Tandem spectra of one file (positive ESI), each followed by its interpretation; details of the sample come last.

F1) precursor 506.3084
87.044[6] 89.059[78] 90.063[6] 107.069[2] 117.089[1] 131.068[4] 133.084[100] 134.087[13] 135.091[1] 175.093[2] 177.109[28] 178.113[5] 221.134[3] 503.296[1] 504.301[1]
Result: Low-mass fragments fit 89.059 C4H9O2+, 87.044 C4H7O2+. Possible markers: 89.059 (polyethylene glycol unit). RT = 3.7 min

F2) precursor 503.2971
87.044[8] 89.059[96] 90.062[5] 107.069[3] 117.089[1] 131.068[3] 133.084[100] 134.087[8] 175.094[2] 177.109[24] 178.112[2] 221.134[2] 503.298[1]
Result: Low-mass fragments fit 89.059 C4H9O2+, 87.044 C4H7O2+. Possible markers: 89.059 (polyethylene glycol unit). RT = 3.7 min

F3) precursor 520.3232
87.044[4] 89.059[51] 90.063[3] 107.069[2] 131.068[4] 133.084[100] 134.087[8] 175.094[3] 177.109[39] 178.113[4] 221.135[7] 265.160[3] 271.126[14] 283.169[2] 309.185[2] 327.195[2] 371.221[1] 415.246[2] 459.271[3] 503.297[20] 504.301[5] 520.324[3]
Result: Precursor loses NH3 to 503.297. Low-mass fragments fit 89.059 C4H9O2+. Possible markers: 89.059 (polyethylene glycol unit). RT = 3.7 min

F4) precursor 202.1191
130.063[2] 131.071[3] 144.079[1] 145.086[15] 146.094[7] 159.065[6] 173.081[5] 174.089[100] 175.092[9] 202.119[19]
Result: Precursor loses C2H4 to 174.089. Formula candidates: C8H16N3O3+ 0.49. RT = 3.7 min

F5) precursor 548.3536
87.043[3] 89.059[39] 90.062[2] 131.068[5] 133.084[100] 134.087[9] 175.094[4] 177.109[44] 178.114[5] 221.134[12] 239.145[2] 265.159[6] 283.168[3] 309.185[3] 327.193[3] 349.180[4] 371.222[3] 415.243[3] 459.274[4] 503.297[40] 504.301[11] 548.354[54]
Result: Precursor loses C2H7N to 503.297. Low-mass fragments fit 89.059 C4H9O2+. Possible markers: 89.059 (polyethylene glycol unit). RT = 3.7 min

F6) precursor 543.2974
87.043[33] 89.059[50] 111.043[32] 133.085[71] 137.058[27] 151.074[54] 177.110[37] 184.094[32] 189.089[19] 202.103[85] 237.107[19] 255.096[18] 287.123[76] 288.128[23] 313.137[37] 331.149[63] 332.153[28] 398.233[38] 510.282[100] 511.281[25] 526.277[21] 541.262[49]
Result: Low-mass fragments fit 89.059 C4H9O2+, 87.043 C4H7O2+. Possible markers: 89.059 (polyethylene glycol unit). RT = 3.8 min

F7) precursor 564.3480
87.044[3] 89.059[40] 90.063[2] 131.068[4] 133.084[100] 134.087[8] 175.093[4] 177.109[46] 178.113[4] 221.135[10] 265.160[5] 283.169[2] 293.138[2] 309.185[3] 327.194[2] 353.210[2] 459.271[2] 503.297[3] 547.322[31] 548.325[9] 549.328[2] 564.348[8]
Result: Precursor loses NH3 to 547.322. Low-mass fragments fit 89.059 C4H9O2+. Possible markers: 89.059 (polyethylene glycol unit). RT = 3.8 min

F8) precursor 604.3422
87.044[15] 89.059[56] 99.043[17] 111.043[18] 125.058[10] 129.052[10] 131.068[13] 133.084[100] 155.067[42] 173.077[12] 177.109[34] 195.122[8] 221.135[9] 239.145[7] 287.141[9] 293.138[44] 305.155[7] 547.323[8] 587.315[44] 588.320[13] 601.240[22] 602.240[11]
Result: Precursor loses NH3 to 587.315. Low-mass fragments fit 89.059 C4H9O2+, 87.044 C4H7O2+. Possible markers: 89.059 (polyethylene glycol unit). RT = 3.8 min

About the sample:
Source given for the study: food metagenome
Instrument: maXis
Preparation in this study: Standard ethanol extraction of liquid foods; C18 reversed-phase UHPLC on a Bruker maXis Impact, positive polarity data-dependent MS/MS.
Study design: Untargeted LC-MS/MS metabolomics of non-fermented liquid foods and beverages such as sauces, juices, milks and sodas, from the Global FoodOmics project. Samples are ethanol extracts of diverse food items, with blanks and a standard mix as controls.
Method: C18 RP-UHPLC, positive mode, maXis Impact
Extract: ethanol
Project: GFOP - Food - Plate8 normalLQ
Tags: Global FoodOmics, GFOP, food, beverage, liquid, metabolome
Repository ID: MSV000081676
